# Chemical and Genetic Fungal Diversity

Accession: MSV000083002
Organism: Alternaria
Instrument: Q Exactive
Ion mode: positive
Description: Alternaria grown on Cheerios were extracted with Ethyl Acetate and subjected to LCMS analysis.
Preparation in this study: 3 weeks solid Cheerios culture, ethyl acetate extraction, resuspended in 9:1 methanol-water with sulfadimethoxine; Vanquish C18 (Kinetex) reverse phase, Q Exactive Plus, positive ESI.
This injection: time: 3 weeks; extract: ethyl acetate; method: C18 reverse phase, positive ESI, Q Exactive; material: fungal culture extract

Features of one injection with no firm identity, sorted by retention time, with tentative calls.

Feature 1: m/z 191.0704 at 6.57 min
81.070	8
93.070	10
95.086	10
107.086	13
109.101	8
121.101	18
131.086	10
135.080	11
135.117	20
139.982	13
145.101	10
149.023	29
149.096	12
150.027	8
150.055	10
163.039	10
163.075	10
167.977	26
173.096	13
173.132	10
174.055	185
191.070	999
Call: The ion is C11H11O3+. Possibly formed in the source.

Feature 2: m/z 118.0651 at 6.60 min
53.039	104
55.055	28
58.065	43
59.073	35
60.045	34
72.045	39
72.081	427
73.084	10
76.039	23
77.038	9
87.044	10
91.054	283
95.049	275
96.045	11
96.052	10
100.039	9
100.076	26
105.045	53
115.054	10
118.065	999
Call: Best ion formula, uncertain: C8H8N+.

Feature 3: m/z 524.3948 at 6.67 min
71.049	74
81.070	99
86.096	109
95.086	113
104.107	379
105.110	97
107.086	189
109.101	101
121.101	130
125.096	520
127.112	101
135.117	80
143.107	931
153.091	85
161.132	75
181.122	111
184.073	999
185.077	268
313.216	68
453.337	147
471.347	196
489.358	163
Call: Mass differences fit H2O + NH3 to 489.358. By mass alone: 161.132 C12H17+, 153.091 C9H13O2+, 143.107 C8H15O2+, 135.117 C10H15+, 127.112 C8H15O+, 125.096 C8H13O+, 109.101 C8H13+, 107.086 C8H11+, 104.107 C5H14NO+, 95.086 C7H11+, 86.096 C5H12N+, 81.070 C6H9+, 71.049 C4H7O+. Commonly read as 104.107 (choline), though other structures fit.

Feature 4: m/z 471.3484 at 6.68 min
81.070	70	C6H9+
95.086	93	C7H11+
97.065	412	C6H9O+
107.086	105	C8H11+
109.065	118	C7H9O+
109.101	79	C8H13+
119.086	85	C9H11+
121.101	104
125.096	202	C8H13O+
149.096	96	C10H13O+
161.132	90	C12H17+
173.132	209	C13H17+
177.088	94
207.099	72
269.190	191	C19H25O+
270.193	99
353.247	134	C24H33O2+ loss of C6H14O2
354.251	98
429.300	999	C27H41O4+ loss of C3H6
430.303	774
431.306	82
453.336	91	C30H45O3+ loss of H2O
Call: Best ion formula, uncertain: C30H47O4+. A better scan would help confirm this. Confidence 0.77.

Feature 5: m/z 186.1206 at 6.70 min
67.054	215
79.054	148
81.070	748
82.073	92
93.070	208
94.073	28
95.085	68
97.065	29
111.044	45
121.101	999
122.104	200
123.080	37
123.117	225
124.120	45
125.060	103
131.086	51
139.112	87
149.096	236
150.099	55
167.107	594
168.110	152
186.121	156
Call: C10H17O3+; most likely C10H16O3 as [M+H]+. No structure assigned. The selected precursor is its M+1 isotope peak. Confidence 0.88.

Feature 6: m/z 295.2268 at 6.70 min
67.054	240	C5H7+
71.086	783	C5H11+
79.054	246	C6H7+
81.070	365	C6H9+
83.086	162	C6H11+
91.054	177	C7H7+
93.070	448	C7H9+
95.086	335	C7H11+
99.080	779	C6H11O+ loss of C12H20O2
105.070	186	C8H9+ loss of C10H22O3
107.086	288	C8H11+ loss of C10H20O3
109.101	154	C8H13+ loss of C10H18O3
119.086	156	C9H11+ loss of C9H20O3
121.101	297
133.101	158	C10H13+ loss of C8H18O3
135.117	439	C10H15+ loss of C8H16O3
147.117	157	C11H15+ loss of C7H16O3
149.133	191	C11H17+ loss of C7H14O3
151.112	283	C10H15O+ loss of C8H16O2
161.132	302	C12H17+ loss of C6H14O3
179.143	942	C12H19O+ loss of C6H12O2
277.216	999	C18H29O2+ loss of H2O
Call: A weak lead: FA 18:3;O, C18H30O3, [M+H]+. Confidence 0.53.

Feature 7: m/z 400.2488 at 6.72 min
57.070	234	C4H9+
71.086	529	C5H11+
81.070	149	C6H9+
83.086	137	C6H11+
95.086	132	C7H11+
99.080	658	C6H11O+
105.070	217	C8H9+
107.086	199	C8H11+
119.086	152	C9H11+
127.039	270	C6H7O3+
145.101	320	C11H13+
156.102	136	C8H14NO2+
159.117	164	C12H15+
178.086	136	C10H12NO2+
196.097	330	C10H14NO3+
199.073	286
200.092	235	C9H14NO4+
201.164	999	C15H21+ loss of C9H13NO4
299.162	151
382.236	146
382.275	154
400.248	316	C24H34NO4+ precursor
Call: C24H34NO4+; most likely C24H33NO4 as [M+H]+. No structure assigned. Confidence 0.87.
Ranked candidates for C24H33NO4 [M+H]+: CC=CC=CC1C=CC2CC(C)CCC2C1(C)C(=O)C1C(=O)NC(C(C)O)C1=O, p=29% | CC=CC=CC1C=CC2CC(C)CCC2C1(C)C(O)=C1C(=O)C(CO)N(C)C1=O, p=20% | not listed, p=51%

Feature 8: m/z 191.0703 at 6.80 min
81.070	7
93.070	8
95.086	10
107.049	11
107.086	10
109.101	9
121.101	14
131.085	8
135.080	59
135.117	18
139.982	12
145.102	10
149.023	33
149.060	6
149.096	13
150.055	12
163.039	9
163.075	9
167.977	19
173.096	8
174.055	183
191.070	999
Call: Probably not a sample metabolite as such: calcium adduct ion, CaC5H15N2O3+. Confidence 0.74.
